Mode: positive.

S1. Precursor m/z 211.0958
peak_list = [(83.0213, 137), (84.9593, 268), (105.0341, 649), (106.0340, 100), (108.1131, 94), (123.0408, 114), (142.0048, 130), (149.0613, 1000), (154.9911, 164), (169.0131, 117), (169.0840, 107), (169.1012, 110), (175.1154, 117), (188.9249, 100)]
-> Composition C11H15O4+; not identified further. A better scan would help confirm this. Some main peaks are unassigned, so the spectrum may be mixed. Observed at 4.5 min.

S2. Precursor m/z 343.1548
peak_list = [(77.0033, 81), (105.0350, 496), (106.0350, 87), (160.9883, 81), (163.0466, 89), (163.0762, 1000, "C10H11O2+ loss of C10H12O3"), (164.0787, 199), (175.0279, 83), (203.0558, 78), (212.9612, 97), (226.9266, 89), (268.9365, 138), (300.8159, 78), (325.0009, 91)]
-> [M+H]+ of C20H22O5; probably Di(propylene glycol) dibenzoate, CC(COCC(C)OC(=O)c1ccccc1)OC(=O)c1ccccc1 or a near isomer. Likely class: Benzene and substituted derivatives. Observed at 4.1 min.
Candidates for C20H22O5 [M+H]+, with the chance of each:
43% Di(propylene glycol) dibenzoate, CC(COCC(C)OC(=O)c1ccccc1)OC(=O)c1ccccc1
8% 2-(2-benzoyloxypropoxy)propyl benzoate, CC(COC(=O)c1ccccc1)OCC(C)OC(=O)c1ccccc1
7% 3-(3-benzoyloxypropoxy)propyl benzoate, O=C(OCCCOCCCOC(=O)c1ccccc1)c1ccccc1
42% none of these

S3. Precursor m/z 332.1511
peak_list = [(77.0384, 86, "C6H5+"), (95.0861, 45, "C7H11+"), (105.0334, 281, "C7H5O+"), (105.0561, 40), (127.8625, 45), (145.0088, 42), (149.0590, 1000, "C9H9O2+ loss of C9H13NO3"), (150.0644, 194), (173.0545, 39), (193.1440, 50), (211.0983, 57), (256.1049, 40), (289.1409, 41), (317.0680, 49)]
-> Composition C18H22NO5+; not identified further. A better scan would help confirm this. Observed at 4.4 min.

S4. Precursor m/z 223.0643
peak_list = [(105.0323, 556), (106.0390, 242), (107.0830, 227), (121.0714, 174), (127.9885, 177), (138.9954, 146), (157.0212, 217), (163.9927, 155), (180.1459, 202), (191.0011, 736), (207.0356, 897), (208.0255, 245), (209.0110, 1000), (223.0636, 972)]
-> No annotation. Observed at 3.7 min.

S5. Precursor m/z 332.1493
peak_list = [(77.0367, 22), (85.0519, 21), (105.0338, 235, "C7H5O+ benzoyl"), (133.0350, 21), (140.0453, 25), (149.0605, 1000, "C9H9O2+ loss of C9H13NO3"), (150.0640, 124), (157.0171, 21), (178.9877, 34), (194.0461, 28), (235.9933, 30), (253.0140, 23), (261.2133, 27), (318.9984, 21)]
-> [M+NH4]+ of C18H18O5: Diethylene glycol dibenzoate, O=C(OCCOCCOC(=O)c1ccccc1)c1ccccc1. Likely class: Benzene and substituted derivatives. A better scan would help confirm this. Observed at 3.9 min.
Candidates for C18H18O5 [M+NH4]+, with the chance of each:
91% Diethylene glycol dibenzoate, O=C(OCCOCCOC(=O)c1ccccc1)c1ccccc1
9% none of these

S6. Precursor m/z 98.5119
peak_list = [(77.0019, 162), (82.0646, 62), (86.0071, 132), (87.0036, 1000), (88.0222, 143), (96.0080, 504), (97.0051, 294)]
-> Not annotated. Observed at 4.0 min.

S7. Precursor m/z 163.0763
peak_list = [(77.0346, 103), (105.0327, 1000, "C7H5O+ loss of C3H6O"), (105.1029, 54), (107.0250, 97), (130.9972, 89), (132.0445, 115), (137.0499, 146), (139.9876, 117), (140.9888, 69), (151.0216, 106), (160.0649, 109), (163.0759, 854, "precursor")]
-> Composition C10H11O2+; not identified further. A better scan would help confirm this. Observed at 4.1 min.
Candidates, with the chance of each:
30% Allyl benzoate, C=CCOC(=O)c1ccccc1 as [M+H]+
9% Benzoylacetone, CC(=O)CC(=O)c1ccccc1 as [M+H]+
5% 3-hydroxypropyl benzoate, O=C(OCCCO)c1ccccc1 as [M+H-H2O]+
56% none of these

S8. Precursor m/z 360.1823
peak_list = [(84.0407, 81), (105.0327, 320, "C7H5O+"), (140.0750, 66), (163.0750, 1000, "C10H11O2+ loss of C10H15NO3"), (164.0849, 104), (166.9749, 60), (167.0362, 70), (180.0217, 70), (190.0423, 66), (197.0075, 64), (215.0305, 73), (247.0668, 73), (248.0011, 109), (305.1479, 73)]
-> Tentative composition C20H26NO5+. Observed at 3.8 min.

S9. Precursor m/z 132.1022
peak_list = [(77.0080, 59), (86.0958, 1000, "C5H12N+ loss of CH2O2"), (87.0992, 109), (90.9834, 45), (94.0238, 73), (112.0289, 48), (113.9627, 143), (114.0249, 58), (114.9175, 86), (114.9684, 36), (116.9855, 26), (120.0253, 61), (126.9715, 49), (132.1007, 308, "precursor")]
-> C6H14NO2+; most likely C6H13NO2 as [M+H]+. No structure assigned. Likely class: Carboxylic acids and derivatives. A better scan would help confirm this. Observed at 4.1 min.
Candidates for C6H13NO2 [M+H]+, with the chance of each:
41% Leucine, CC(C)CC(N)C(=O)O
8% Isoleucine, CCC(C)C(N)C(=O)O
51% none of these

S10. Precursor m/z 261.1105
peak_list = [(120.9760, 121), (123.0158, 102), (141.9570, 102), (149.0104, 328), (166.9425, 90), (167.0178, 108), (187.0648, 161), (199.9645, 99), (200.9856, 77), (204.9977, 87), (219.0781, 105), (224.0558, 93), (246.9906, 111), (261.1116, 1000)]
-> Tentative composition C13H18NaO4+. Another ion of the same compound would help confirm this. Observed at 3.7 min.

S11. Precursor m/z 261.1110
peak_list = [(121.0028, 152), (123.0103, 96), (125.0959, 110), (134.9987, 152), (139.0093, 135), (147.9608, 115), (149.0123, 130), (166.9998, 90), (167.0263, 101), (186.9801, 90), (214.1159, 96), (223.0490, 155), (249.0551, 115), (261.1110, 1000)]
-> Tentative composition C13H18NaO4+. Another ion of the same compound would help confirm this. Observed at 4.1 min.

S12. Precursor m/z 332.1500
peak_list = [(77.0390, 70, "C6H5+ phenyl"), (105.0340, 117, "C7H5O+ benzoyl"), (106.0330, 44), (113.0613, 30), (115.0385, 35), (149.0598, 1000, "C9H9O2+ loss of C9H13NO3"), (150.0620, 193), (151.0651, 59), (173.0614, 30), (184.9913, 35), (198.8749, 30), (242.9532, 35), (327.0516, 28), (330.1610, 30)]
-> [M+NH4]+ of C18H18O5: Diethylene glycol dibenzoate, O=C(OCCOCCOC(=O)c1ccccc1)c1ccccc1. Likely class: Benzene and substituted derivatives. A better scan would help confirm this. Observed at 4.4 min.
Candidates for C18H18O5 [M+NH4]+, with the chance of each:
91% Diethylene glycol dibenzoate, O=C(OCCOCCOC(=O)c1ccccc1)c1ccccc1
9% none of these

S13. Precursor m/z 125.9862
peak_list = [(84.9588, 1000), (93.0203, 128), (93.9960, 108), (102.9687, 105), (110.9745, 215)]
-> Likely inorganic or metal-containing ion. A better scan would help confirm this. Observed at 3.7 min.

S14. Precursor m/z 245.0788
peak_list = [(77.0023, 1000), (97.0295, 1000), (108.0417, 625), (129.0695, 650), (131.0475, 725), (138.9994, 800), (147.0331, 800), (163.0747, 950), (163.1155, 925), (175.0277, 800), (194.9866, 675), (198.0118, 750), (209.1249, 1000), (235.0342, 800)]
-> C12H14NaO4+; most likely C12H14O4 as [M+Na]+. No structure assigned. Observed at 4.0 min.

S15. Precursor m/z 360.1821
peak_list = [(77.0044, 73), (105.0324, 205), (105.0467, 104), (138.9988, 76), (144.0795, 91), (149.0774, 114), (163.0753, 1000, "C10H11O2+ loss of C10H15NO3"), (166.9702, 95), (169.0189, 73), (226.0425, 136), (239.0589, 78), (246.1628, 84), (282.1311, 82), (287.0258, 78)]
-> Tentative composition C20H26NO5+. Observed at 3.7 min.

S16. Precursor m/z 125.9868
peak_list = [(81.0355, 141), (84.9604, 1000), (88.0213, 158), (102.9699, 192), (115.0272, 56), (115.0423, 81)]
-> Likely calcium adduct ion: CaC3H4NO2+. Observed at 4.3 min.

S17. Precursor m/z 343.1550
peak_list = [(77.0061, 77), (105.0338, 425, "C7H5O+"), (106.0351, 90), (112.9233, 62), (151.1522, 54), (160.9952, 87), (163.0762, 1000, "C10H11O2+ loss of C10H12O3"), (164.0756, 138), (175.1465, 54), (197.0015, 54), (211.1315, 62, "C12H19O3+ loss of C8H4O2"), (233.0783, 72), (253.1348, 60), (310.9140, 60)]
-> [M+H]+ of C20H22O5; a weak lead is Di(propylene glycol) dibenzoate, CC(COCC(C)OC(=O)c1ccccc1)OC(=O)c1ccccc1 or something close to it. A better scan would help confirm this. Observed at 4.1 min.
Candidates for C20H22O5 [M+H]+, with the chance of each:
39% Di(propylene glycol) dibenzoate, CC(COCC(C)OC(=O)c1ccccc1)OC(=O)c1ccccc1
9% 2-(2-benzoyloxypropoxy)propyl benzoate, CC(COC(=O)c1ccccc1)OCC(C)OC(=O)c1ccccc1
8% 3-(3-benzoyloxypropoxy)propyl benzoate, O=C(OCCCOCCCOC(=O)c1ccccc1)c1ccccc1
4% 3-(2-benzoyloxypropoxy)propyl benzoate, CC(COCCCOC(=O)c1ccccc1)OC(=O)c1ccccc1
40% none of these

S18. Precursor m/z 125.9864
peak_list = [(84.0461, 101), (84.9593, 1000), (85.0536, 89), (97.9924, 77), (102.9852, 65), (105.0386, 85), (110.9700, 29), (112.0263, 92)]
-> Likely inorganic or metal-containing ion. A better scan would help confirm this. Observed at 4.0 min.

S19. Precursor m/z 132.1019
peak_list = [(75.0079, 36), (84.0157, 49), (85.0779, 75), (86.0958, 1000, "C5H12N+ loss of CH2O2"), (87.1019, 128), (90.0522, 39), (92.8989, 47), (98.9702, 73), (106.0163, 69), (113.9631, 54), (115.9671, 81), (122.0232, 71), (132.1019, 248, "precursor")]
-> C6H14NO2+; most likely C6H13NO2 as [M+H]+. No structure assigned. Likely class: Carboxylic acids and derivatives. A better scan would help confirm this. Observed at 4.1 min.
Candidates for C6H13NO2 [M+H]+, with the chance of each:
11% Isoleucine, CCC(C)C(N)C(=O)O
4% Leucine, CC(C)CC(N)C(=O)O
85% none of these

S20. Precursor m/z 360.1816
peak_list = [(76.9258, 131), (77.0042, 145), (77.0352, 145), (105.0333, 823, "C7H5O+"), (139.0079, 138), (148.0599, 177, "C5H10NO4+"), (163.0751, 1000, "C10H11O2+ loss of C10H15NO3"), (198.0662, 141, "C13H10O2+•"), (211.9332, 134), (214.9353, 141), (218.9239, 124), (247.0194, 134), (300.9933, 127), (341.2526, 208)]
-> Tentative composition C20H26NO5+. Observed at 4.1 min.
Candidates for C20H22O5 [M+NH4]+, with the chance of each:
19% Di(propylene glycol) dibenzoate, CC(COCC(C)OC(=O)c1ccccc1)OC(=O)c1ccccc1
6% 2-(2-benzoyloxypropoxy)propyl benzoate, CC(COC(=O)c1ccccc1)OCC(C)OC(=O)c1ccccc1
75% none of these

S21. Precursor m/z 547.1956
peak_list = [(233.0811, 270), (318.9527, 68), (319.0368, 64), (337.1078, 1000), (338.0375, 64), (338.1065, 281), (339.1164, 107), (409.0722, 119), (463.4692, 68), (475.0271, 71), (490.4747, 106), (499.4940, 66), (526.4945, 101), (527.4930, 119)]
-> Candidate ion formulas, none certain: C27H30F3N4O3S+ (67% of fragment height). Observed at 4.0 min.

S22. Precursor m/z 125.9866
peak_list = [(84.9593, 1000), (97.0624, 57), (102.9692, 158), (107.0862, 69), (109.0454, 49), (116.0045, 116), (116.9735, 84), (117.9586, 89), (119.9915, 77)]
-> Likely calcium adduct ion: CaC3H4NO2+. Observed at 4.3 min.

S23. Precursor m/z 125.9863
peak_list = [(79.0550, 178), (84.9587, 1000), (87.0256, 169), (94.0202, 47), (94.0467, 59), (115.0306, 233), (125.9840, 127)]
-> Likely inorganic or metal-containing ion. A better scan would help confirm this. Observed at 4.6 min.

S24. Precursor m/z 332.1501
peak_list = [(77.0384, 36), (105.0325, 201, "C7H5O+ benzoyl"), (116.9828, 23), (149.0600, 1000, "C9H9O2+ loss of C9H13NO3"), (150.0640, 120), (160.9904, 35), (181.9854, 32), (194.9851, 24), (206.9844, 27), (219.0470, 23), (233.0698, 29), (239.1027, 23), (257.0078, 26), (313.2121, 43)]
-> [M+NH4]+ of C18H18O5: Diethylene glycol dibenzoate, O=C(OCCOCCOC(=O)c1ccccc1)c1ccccc1. A better scan would help confirm this. Observed at 3.9 min.
Candidates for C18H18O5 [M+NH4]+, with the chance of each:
91% Diethylene glycol dibenzoate, O=C(OCCOCCOC(=O)c1ccccc1)c1ccccc1
9% none of these

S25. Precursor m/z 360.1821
peak_list = [(102.9025, 61), (105.0333, 693, "C7H5O+"), (131.0015, 76), (163.0760, 1000, "C10H11O2+ loss of C10H15NO3"), (173.0178, 86), (177.0215, 97), (183.0366, 72), (242.8907, 61), (263.0459, 67), (282.0235, 95), (309.8865, 74), (314.0735, 63), (337.0301, 160), (339.0727, 65)]
-> Tentative composition C20H26NO5+. Observed at 3.6 min.

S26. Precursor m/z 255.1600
peak_list = [(97.1003, 102, "C7H13+ loss of C7H10O4"), (103.0747, 120, "C5H11O2+ loss of C9H12O2"), (116.0631, 115, "C9H8+•"), (125.0977, 150), (131.0011, 97), (141.0449, 102), (149.1313, 278), (195.0208, 112), (195.1390, 1000, "C12H19O2+ loss of C2H4O2"), (196.1414, 238), (199.0830, 105), (199.7860, 95), (201.0067, 130), (245.9999, 95)]
-> Tentative composition C14H23O4+. Observed at 3.8 min.

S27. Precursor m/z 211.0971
peak_list = [(95.0852, 86, "C7H11+ loss of C4H4O4"), (105.0328, 533, "C7H5O+ loss of C4H10O3"), (116.9863, 65), (123.0475, 52), (125.9837, 46), (131.0037, 101), (136.9348, 72), (149.0599, 1000, "C9H9O2+ loss of C2H6O2"), (150.0650, 154), (151.0644, 48), (155.9720, 48), (170.0199, 83), (178.9924, 60), (209.2154, 69)]
-> [M+H]+ of C11H14O4; best candidate, uncertain: 2-(2-Hydroxyethoxy)ethyl benzoate, O=C(OCCOCCO)c1ccccc1. Likely class: Benzene and substituted derivatives. A better scan would help confirm this. Observed at 3.9 min.
Candidates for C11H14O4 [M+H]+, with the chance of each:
51% 2-(2-Hydroxyethoxy)ethyl benzoate, O=C(OCCOCCO)c1ccccc1
49% none of these

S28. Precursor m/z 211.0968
peak_list = [(77.0370, 98), (105.0328, 485, "C7H5O+ loss of C4H10O3"), (107.0872, 67), (123.0777, 83), (130.9744, 77), (131.0052, 86), (149.0592, 1000, "C9H9O2+ loss of C2H6O2"), (150.0635, 244), (154.1332, 71), (162.0082, 69), (175.1502, 77), (179.0027, 69), (204.9924, 79), (211.0988, 96, "precursor")]
-> [M+H]+ of C11H14O4; best candidate, uncertain: 2-(2-Hydroxyethoxy)ethyl benzoate, O=C(OCCOCCO)c1ccccc1. Likely class: Benzene and substituted derivatives. A better scan would help confirm this. Observed at 3.9 min.
Candidates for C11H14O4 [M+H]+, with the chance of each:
51% 2-(2-Hydroxyethoxy)ethyl benzoate, O=C(OCCOCCO)c1ccccc1
49% none of these

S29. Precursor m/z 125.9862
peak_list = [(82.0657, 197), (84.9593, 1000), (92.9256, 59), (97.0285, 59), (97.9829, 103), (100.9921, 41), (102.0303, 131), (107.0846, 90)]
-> Likely inorganic or metal-containing ion. A better scan would help confirm this. Observed at 3.7 min.

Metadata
Mass spectrometer: maXis
Study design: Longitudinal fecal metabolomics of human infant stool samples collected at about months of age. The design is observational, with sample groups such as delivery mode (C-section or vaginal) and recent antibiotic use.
Sample metadata: run type: blank
Dataset: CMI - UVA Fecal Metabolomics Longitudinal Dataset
